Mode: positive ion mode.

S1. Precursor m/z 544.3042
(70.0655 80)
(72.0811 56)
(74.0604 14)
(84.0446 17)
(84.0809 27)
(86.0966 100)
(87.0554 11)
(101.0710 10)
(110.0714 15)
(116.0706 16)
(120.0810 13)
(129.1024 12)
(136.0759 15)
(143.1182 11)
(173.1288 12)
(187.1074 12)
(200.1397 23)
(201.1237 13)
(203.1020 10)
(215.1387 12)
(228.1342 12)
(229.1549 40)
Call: Fragments with one fitting formula: 116.0706 C5H10NO2+, 101.0710 C4H9N2O+, 87.0554 C3H7N2O+, 86.0966 C5H12N+, 84.0809 C5H10N+, 84.0446 C4H6NO+, 74.0604 C3H8NO+, 72.0811 C4H10N+, 70.0655 C4H8N+. tR 2.2 min.

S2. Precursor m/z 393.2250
(70.0655 78) <C4H8N+>
(72.0811 54) <C4H10N+>
(84.0445 9) <C4H6NO+>
(84.0809 29) <C5H10N+>
(86.0966 100) <C5H12N+>
(110.0713 9)
(116.0707 21) <C5H10NO2+>
(120.0808 31)
(128.1070 10) <C7H14NO+>
(129.1023 17)
(130.0864 9)
(136.0758 35) <C8H10NO+>
(149.0235 30) <C8H5O3+>
(150.0269 17)
(150.0915 15) <C9H12NO+>
(166.0865 12) <C9H12NO2+>
(210.1130 8) <C11H16NO3+ (loss of C6H17NO5)>
(216.1232 8) <C10H18NO4+ (loss of C7H15NO4)>
(229.1549 28) <C11H21N2O3+ (loss of C6H12O5)>
(309.1804 48) <C16H25N2O4+ (loss of CH8O4)>
(339.1908 9) <C17H27N2O5+ (loss of 3 H2O)>
(357.2034 12) <C17H29N2O6+ (loss of 2 H2O)>
Call: Ion C17H33N2O8+, likely [M+H]+ of C17H32N2O8; structure open. tR 2.2 min.

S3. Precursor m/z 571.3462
(70.0654 56) <C4H8N+>
(72.0811 20) <C4H10N+>
(84.0810 5) <C5H10N+>
(86.0965 15) <C5H12N+>
(116.0706 4) <C5H10NO2+>
(130.0499 5) <C5H8NO3+>
(143.1179 34) <C7H15N2O+>
(145.0972 6) <C6H13N2O2+>
(171.1129 42) <C8H15N2O2+>
(173.0921 15) <C7H13N2O3+>
(181.0973 4) <C9H13N2O2+>
(229.1548 100) <C11H21N2O3+>
(230.1581 11)
(242.1499 15) <C11H20N3O3+>
(272.1600 4) <C12H22N3O4+>
(298.1753 6) <C14H24N3O4+>
(325.1871 4)
(330.2021 6) <C15H28N3O5+>
(343.1981 15) <C15H27N4O5+>
Call: Ion C26H47N6O8+, likely [M+H]+ of C26H46N6O8; structure open. tR 2.2 min.

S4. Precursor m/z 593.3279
(70.0655 77) <C4H8N+>
(72.0811 66) <C4H10N+>
(84.0446 18) <C4H6NO+>
(84.0809 33) <C5H10N+>
(86.0966 100) <C5H12N+>
(102.0549 12) <C4H8NO2+>
(104.0529 19)
(110.0714 25) <C5H8N3+>
(116.0707 23) <C5H10NO2+>
(120.0807 52)
(129.1023 15)
(132.1016 12) <C6H14NO2+>
(136.0757 19) <C8H10NO+>
(143.1179 13) <C7H15N2O+>
(157.1339 15) <C8H17N2O+>
(262.1181 13)
(337.1845 20)
(339.1655 12)
(383.1895 14)
(436.2173 22)
(480.2437 28)
(593.3267 88) <C26H46N6NaO8+ (precursor)>
Call: Ion C26H46N6NaO8+, likely [M+Na]+ of C26H46N6O8; structure open. Another ion of the same compound would help confirm this. tR 2.2 min.

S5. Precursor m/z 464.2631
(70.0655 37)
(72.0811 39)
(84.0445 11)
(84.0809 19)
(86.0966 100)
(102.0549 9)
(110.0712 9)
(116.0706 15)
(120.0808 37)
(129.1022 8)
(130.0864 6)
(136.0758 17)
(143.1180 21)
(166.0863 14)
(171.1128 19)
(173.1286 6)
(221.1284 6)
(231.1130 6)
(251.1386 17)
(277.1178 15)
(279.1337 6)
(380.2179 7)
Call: Fragments with one fitting formula: 116.0706 C5H10NO2+, 102.0549 C4H8NO2+, 86.0966 C5H12N+, 84.0809 C5H10N+, 84.0445 C4H6NO+, 72.0811 C4H10N+, 70.0655 C4H8N+. tR 2.2 min.

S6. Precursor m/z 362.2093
(70.0655 100) <C4H8N+>
(72.0811 54) <C4H10N+>
(84.0809 17) <C5H10N+>
(86.0966 65) <C5H12N+>
(87.0998 13)
(104.0529 24) <C4H10NS+>
(116.0706 25) <C5H10NO2+>
(120.0808 30)
(150.0915 20) <C9H12NO+>
(155.1180 29) <C8H15N2O+>
(169.1335 25) <C9H17N2O+ (loss of C7H15NO3S)>
(186.1125 17) <C9H16NO3+ (loss of C7H16N2OS)>
(197.1288 13) <C10H17N2O2+ (loss of C6H15NO2S)>
(201.1236 14) <C9H17N2O3+ (loss of C7H15NOS)>
(202.1268 14) <C10H20NOS+ (loss of C6H12N2O3)>
(203.1211 24) <C9H19N2OS+ (loss of C7H13NO3)>
(215.1394 20) <C10H19N2O3+ (loss of C6H13NOS)>
(217.1364 24) <C10H21N2OS+ (loss of C6H11NO3)>
(231.1702 8) <C11H23N2O3+ (loss of C5H9NOS)>
(263.1393 41)
(309.1802 60)
(362.2096 12) <C16H32N3O4S+ (precursor)>
Call: Ion C16H32N3O4S+, likely [M+H]+ of C16H31N3O4S; structure open. A better scan would help confirm this. tR 2.2 min.
Possible structures for C16H31N3O4S [M+H]+ (probability): Met-Ile-Val, CCC(C)C(NC(=O)C(N)CCSC)C(=O)NC(C(=O)O)C(C)C, p=8% | Met-Leu-Val, CSCCC(N)C(=O)NC(CC(C)C)C(=O)NC(C(=O)O)C(C)C, p=7% | something else, p=85%

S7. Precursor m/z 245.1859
(55.0548 4) <C4H7+ (loss of C8H18N2O3)>
(72.0811 75) <C4H10N+ (loss of C8H15NO3)>
(86.0966 35) <C5H12N+ (loss of C7H13NO3)>
(124.0758 5) <C7H10NO+ (loss of C5H15NO2)>
(146.1176 50) <C7H16NO2+ (loss of C5H9NO)>
(147.1212 4)
(152.0707 100)
(200.0740 7)
(245.1862 6) <C12H25N2O3+ (precursor)>
Call: Ion C12H25N2O3+, likely [M+H]+ of C12H24N2O3; structure open. tR 2.2 min.
Possible structures for C12H24N2O3 [M+H]+ (probability): COC(=O)C(CC(C)C)NC(=O)C(N)C(C)C, p=11% | something else, p=89%

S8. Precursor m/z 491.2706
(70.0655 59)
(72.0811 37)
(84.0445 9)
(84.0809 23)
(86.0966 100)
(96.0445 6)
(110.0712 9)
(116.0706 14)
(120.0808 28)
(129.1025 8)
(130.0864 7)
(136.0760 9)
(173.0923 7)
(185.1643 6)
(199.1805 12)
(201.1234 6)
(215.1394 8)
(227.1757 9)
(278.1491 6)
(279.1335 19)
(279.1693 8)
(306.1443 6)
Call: Fragments with one fitting formula: 116.0706 C5H10NO2+, 86.0966 C5H12N+, 84.0809 C5H10N+, 84.0445 C4H6NO+, 72.0811 C4H10N+, 70.0655 C4H8N+. tR 2.2 min.

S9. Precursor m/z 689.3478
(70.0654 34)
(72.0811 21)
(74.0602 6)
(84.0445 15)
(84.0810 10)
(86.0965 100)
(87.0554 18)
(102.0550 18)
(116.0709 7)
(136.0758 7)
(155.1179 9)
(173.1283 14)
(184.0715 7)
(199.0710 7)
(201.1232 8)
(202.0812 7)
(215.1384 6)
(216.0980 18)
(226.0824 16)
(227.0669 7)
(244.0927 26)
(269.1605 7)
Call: Fragments with one fitting formula: 116.0709 C5H10NO2+, 102.0550 C4H8NO2+, 87.0554 C3H7N2O+, 86.0965 C5H12N+, 84.0810 C5H10N+, 84.0445 C4H6NO+, 74.0602 C3H8NO+, 72.0811 C4H10N+, 70.0654 C4H8N+. tR 2.2 min.

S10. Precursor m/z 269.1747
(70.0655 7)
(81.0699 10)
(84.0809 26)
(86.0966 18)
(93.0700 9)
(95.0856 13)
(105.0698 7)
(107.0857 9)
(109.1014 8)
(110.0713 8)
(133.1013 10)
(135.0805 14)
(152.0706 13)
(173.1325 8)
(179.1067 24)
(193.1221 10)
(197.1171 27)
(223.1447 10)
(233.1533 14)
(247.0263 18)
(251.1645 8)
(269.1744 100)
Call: Losses from the precursor: H2O to 251.1645, 2 H2O to 233.1533. Fragments with one fitting formula: 133.1013 C10H13+, 109.1014 C8H13+, 107.0857 C8H11+, 105.0698 C8H9+, 95.0856 C7H11+, 93.0700 C7H9+, 86.0966 C5H12N+, 84.0809 C5H10N+, 81.0699 C6H9+, 70.0655 C4H8N+. tR 2.2 min.

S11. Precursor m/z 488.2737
(70.0655 34) <C4H8N+>
(72.0811 26) <C4H10N+>
(84.0446 9) <C4H6NO+>
(84.0810 16) <C5H10N+>
(86.0966 100) <C5H12N+>
(102.0551 6) <C4H8NO2+>
(110.0714 8) <C5H8N3+>
(116.0707 20) <C5H10NO2+>
(120.0808 8)
(129.1024 8)
(132.1018 7) <C6H14NO2+>
(136.0758 11) <C8H10NO+>
(157.1337 7) <C8H17N2O+>
(170.0604 6) <C11H8NO+>
(173.0558 25) <C6H9N2O4+>
(199.0716 7) <C8H11N2O4+>
(200.1391 7) <C9H18N3O2+>
(216.0983 7) <C8H14N3O4+>
(226.0826 5) <C9H12N3O4+>
(244.0927 35) <C9H14N3O5+>
(245.1862 10) <C12H25N2O3+>
(357.1777 6) <C15H25N4O6+ (loss of C6H13NO2)>
Call: Ion formula probably C21H38N5O8+. tR 2.3 min.

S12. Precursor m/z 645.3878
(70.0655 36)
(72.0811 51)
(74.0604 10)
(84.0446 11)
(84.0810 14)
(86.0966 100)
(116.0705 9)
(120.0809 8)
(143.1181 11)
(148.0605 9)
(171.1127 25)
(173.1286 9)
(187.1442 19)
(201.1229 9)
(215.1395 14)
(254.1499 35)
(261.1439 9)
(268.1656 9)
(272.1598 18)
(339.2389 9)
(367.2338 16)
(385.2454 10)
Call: Fragments with one fitting formula: 116.0705 C5H10NO2+, 86.0966 C5H12N+, 84.0810 C5H10N+, 84.0446 C4H6NO+, 74.0604 C3H8NO+, 72.0811 C4H10N+, 70.0655 C4H8N+. tR 2.3 min.

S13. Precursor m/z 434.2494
(70.0655 51) <C4H8N+>
(72.0811 42) <C4H10N+>
(84.0445 9) <C4H6NO+>
(84.0810 28) <C5H10N+>
(86.0966 100) <C5H12N+>
(87.1000 6)
(102.0551 6) <C4H8NO2+>
(110.0714 11) <C5H8N3+>
(116.0707 20) <C5H10NO2+>
(120.0808 19)
(129.1022 10)
(130.0865 8)
(132.1018 7) <C6H14NO2+>
(136.0758 41) <C8H10NO+>
(143.1181 7) <C7H15N2O+>
(188.0707 9) <C11H10NO2+>
(201.1232 9) <C9H17N2O3+>
(221.1286 11) <C12H17N2O2+>
(245.1861 7) <C12H25N2O3+ (loss of C7H11NO5)>
(249.1234 6)
(267.1338 13)
(380.2184 9) <C19H30N3O5+ (loss of 3 H2O)>
Call: Ion formula probably C19H36N3O8+. Another ion of the same compound would help confirm this. tR 2.3 min.

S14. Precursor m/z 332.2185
(60.0448 5) <C2H6NO+>
(86.0965 36) <C5H12N+>
(87.0554 8) <C3H7N2O+>
(128.1070 4) <C7H14NO+>
(132.1019 5) <C6H14NO2+>
(149.0598 4) <C9H9O2+ (loss of C6H21N3O3)>
(173.1285 100) <C8H17N2O2+ (loss of C7H13NO3)>
(174.1321 9)
(201.1233 23) <C9H17N2O3+ (loss of C6H13NO2)>
Call: [M+H]+ of C15H29N3O5; a weak lead is Ser-Ile-Leu, CCC(C)C(NC(=O)C(N)CO)C(=O)NC(CC(C)C)C(=O)O or something close to it. Class: Carboxylic acids and derivatives. tR 2.3 min.
Possible structures for C15H29N3O5 [M+H]+ (probability): Ser-Ile-Ile, CCC(C)C(NC(=O)C(NC(=O)C(N)CO)C(C)CC)C(=O)O, p=16% | Ser-Ile-Leu, CCC(C)C(NC(=O)C(N)CO)C(=O)NC(CC(C)C)C(=O)O, p=10% | Ser-Leu-Leu, CC(C)CC(NC(=O)C(CC(C)C)NC(=O)C(N)CO)C(=O)O, p=4% | Ser-Leu-Ile, CCC(C)C(NC(=O)C(CC(C)C)NC(=O)C(N)CO)C(=O)O, p=4% | something else, p=66%

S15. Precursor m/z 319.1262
(70.0655 8) <C4H8N+>
(72.0811 4) <C4H10N+>
(84.0449 2) <C4H6NO+>
(84.0809 9) <C5H10N+>
(86.0966 16) <C5H12N+>
(87.0997 3)
(110.0714 2)
(116.0708 3) <C5H10NO2+>
(120.0809 4)
(129.1022 1)
(130.0860 2)
(132.1024 2) <C6H14NO2+ (loss of C8H6NNaO3)>
(157.1339 3) <C8H17N2O+ (loss of C6H3NaO4)>
(158.1375 2)
(159.1398 2)
(231.1106 24) <C11H16N2NaO2+ (loss of C3H4O3)>
(232.0944 5) <C11H15NNaO3+ (loss of C3H5NO2)>
(232.1145 3)
(273.1825 1)
(277.1163 2) <C12H18N2NaO4+ (loss of C2H2O)>
(301.1159 1) <C14H18N2NaO4+ (loss of H2O)>
(319.1266 100) <C14H20N2NaO5+ (precursor)>
Call: Ion formula probably C14H20N2NaO5+. tR 2.3 min.

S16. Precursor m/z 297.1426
(70.0655 23) <C4H8N+>
(72.0812 12) <C4H10N+>
(84.0810 31) <C5H10N+>
(86.0966 28) <C5H12N+>
(116.0707 11) <C5H10NO2+ (loss of C9H11NO3)>
(120.0807 13)
(130.0865 10)
(134.0965 100) <C9H12N+ (loss of C5H9NO5)>
(135.0999 10)
(139.0501 10) <C6H7N2O2+ (loss of C8H14O3)>
(146.0965 8) <C10H12N+ (loss of C4H9NO5)>
(192.1020 95) <C11H14NO2+ (loss of C3H7NO3)>
(193.1052 12)
(197.1285 27) <C10H17N2O2+ (loss of C4H4O3)>
(209.1287 12) <C11H17N2O2+ (loss of C3H4O3)>
(221.1291 6) <C12H17N2O2+ (loss of C2H4O3)>
(239.1389 47) <C12H19N2O3+ (loss of C2H2O2)>
(240.1432 7)
(251.1391 15) <C13H19N2O3+ (loss of CH2O2)>
(255.1335 17) <C12H19N2O4+ (loss of C2H2O)>
(279.1342 10) <C14H19N2O4+ (loss of H2O)>
(297.1432 24) <C14H21N2O5+ (precursor)>
Call: Ion C14H21N2O5+, likely [M+H]+ of C14H20N2O5; structure open. Class: Carboxylic acids and derivatives. tR 2.3 min.

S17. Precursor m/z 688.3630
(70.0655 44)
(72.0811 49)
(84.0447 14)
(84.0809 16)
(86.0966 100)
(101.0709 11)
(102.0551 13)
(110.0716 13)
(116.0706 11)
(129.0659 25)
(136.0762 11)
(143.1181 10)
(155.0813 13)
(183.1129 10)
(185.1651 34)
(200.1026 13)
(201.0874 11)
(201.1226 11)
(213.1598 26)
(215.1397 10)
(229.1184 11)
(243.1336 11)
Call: Fragments with one fitting formula: 136.0762 C8H10NO+, 116.0706 C5H10NO2+, 102.0551 C4H8NO2+, 101.0709 C4H9N2O+, 86.0966 C5H12N+, 84.0809 C5H10N+, 84.0447 C4H6NO+, 72.0811 C4H10N+, 70.0655 C4H8N+. tR 2.3 min.

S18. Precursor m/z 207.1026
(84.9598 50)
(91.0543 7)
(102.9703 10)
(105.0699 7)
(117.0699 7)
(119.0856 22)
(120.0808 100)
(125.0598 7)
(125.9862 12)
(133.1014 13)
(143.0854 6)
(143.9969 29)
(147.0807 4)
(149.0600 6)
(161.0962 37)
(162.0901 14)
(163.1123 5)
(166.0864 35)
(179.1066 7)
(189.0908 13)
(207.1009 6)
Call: Losses from the precursor: CH2O2 to 161.0962, C2H2O3 to 133.1014. Fragments with one fitting formula: 163.1123 C11H15O+, 143.0854 C11H11+, 133.1014 C10H13+, 119.0856 C9H11+, 117.0699 C9H9+, 105.0699 C8H9+, 91.0543 C7H7+. tR 2.3 min.

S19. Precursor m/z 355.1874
(69.0702 9) <C5H9+>
(70.0655 67) <C4H8N+>
(72.0811 49) <C4H10N+>
(73.0288 13) <C3H5O2+>
(84.0445 13) <C4H6NO+>
(84.0810 60) <C5H10N+>
(86.0966 100) <C5H12N+>
(89.0600 12) <C4H9O2+>
(110.0712 16)
(116.0707 36) <C5H10NO2+>
(120.0807 32)
(128.0708 11) <C6H10NO2+>
(129.1021 13)
(130.0863 18)
(136.0760 13) <C8H10NO+>
(150.0914 17) <C9H12NO+>
(178.0864 49) <C10H12NO2+ (loss of C7H15NO4)>
(206.0813 52) <C11H12NO3+ (loss of C6H15NO3)>
(207.0850 9)
(224.0917 59) <C11H14NO4+ (loss of C6H13NO2)>
(337.1758 64) <C17H25N2O5+ (loss of H2O)>
(338.1794 12)
Call: Ion C17H27N2O6+, likely [M+H]+ of C17H26N2O6; structure open. A better scan would help confirm this. tR 2.3 min.

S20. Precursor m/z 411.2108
(70.0655 70) <C4H8N+>
(72.0811 43) <C4H10N+>
(84.0446 14) <C4H6NO+>
(84.0810 50) <C5H10N+>
(86.0966 99) <C5H12N+>
(95.0493 15) <C6H7O+>
(109.0649 10) <C7H9O+>
(110.0714 20)
(116.0707 48) <C5H10NO2+>
(120.0809 91)
(129.1022 20)
(130.0652 13) <C9H8N+>
(130.0864 19)
(136.0756 13) <C8H10NO+>
(171.0801 17) <C12H11O+>
(198.0914 41) <C13H12NO+>
(200.1077 13) <C13H14NO+>
(223.0870 11) <C14H11N2O+ (loss of C6H20O6)>
(234.1129 19) <C13H16NO3+ (loss of C7H15NO4)>
(289.1549 10) <C16H21N2O3+ (loss of C4H10O4)>
(357.1812 100) <C20H25N2O4+ (loss of 3 H2O)>
(358.1842 25)
Call: Ion C20H31N2O7+, likely [M+H]+ of C20H30N2O7; structure open. A better scan would help confirm this. tR 2.3 min.

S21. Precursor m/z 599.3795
(70.0655 80) <C4H8N+>
(72.0811 57) <C4H10N+>
(84.0445 14) <C4H6NO+>
(84.0809 12) <C5H10N+>
(86.0966 43) <C5H12N+>
(87.0554 7) <C3H7N2O+>
(101.0710 6) <C4H9N2O+>
(102.0552 8) <C4H8NO2+>
(110.0714 9) <C5H8N3+>
(116.0705 8) <C5H10NO2+>
(120.0808 21)
(136.0756 14) <C8H10NO+>
(166.0866 10) <C9H12NO2+>
(171.1133 6) <C8H15N2O2+>
(171.1494 33) <C9H19N2O+>
(173.0923 13) <C7H13N2O3+>
(199.1441 40) <C10H19N2O2+>
(229.1548 100) <C11H21N2O3+>
(230.1581 11)
(245.1131 7)
(270.1809 14) <C13H24N3O3+>
(371.2289 15) <C17H31N4O5+>
Call: Ion C28H51N6O8+, likely [M+H]+ of C28H50N6O8; structure open. tR 2.3 min.

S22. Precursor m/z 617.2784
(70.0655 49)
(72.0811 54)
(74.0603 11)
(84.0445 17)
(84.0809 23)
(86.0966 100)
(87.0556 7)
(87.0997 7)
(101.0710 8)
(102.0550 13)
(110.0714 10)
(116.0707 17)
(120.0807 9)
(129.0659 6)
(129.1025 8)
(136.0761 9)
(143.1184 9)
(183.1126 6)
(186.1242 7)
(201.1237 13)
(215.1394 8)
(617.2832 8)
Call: Fragments with one fitting formula: 143.1184 C7H15N2O+, 116.0707 C5H10NO2+, 102.0550 C4H8NO2+, 101.0710 C4H9N2O+, 87.0556 C3H7N2O+, 86.0966 C5H12N+, 84.0809 C5H10N+, 84.0445 C4H6NO+, 74.0603 C3H8NO+, 72.0811 C4H10N+, 70.0655 C4H8N+. tR 2.3 min.

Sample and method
Source: Mus musculus
MS platform: Q Exactive
Preparation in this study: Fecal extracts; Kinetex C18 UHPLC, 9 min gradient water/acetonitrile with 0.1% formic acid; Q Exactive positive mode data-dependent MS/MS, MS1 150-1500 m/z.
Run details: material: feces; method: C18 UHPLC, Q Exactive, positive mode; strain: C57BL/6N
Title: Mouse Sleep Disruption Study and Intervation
Tags: Sleep Disruption
MassIVE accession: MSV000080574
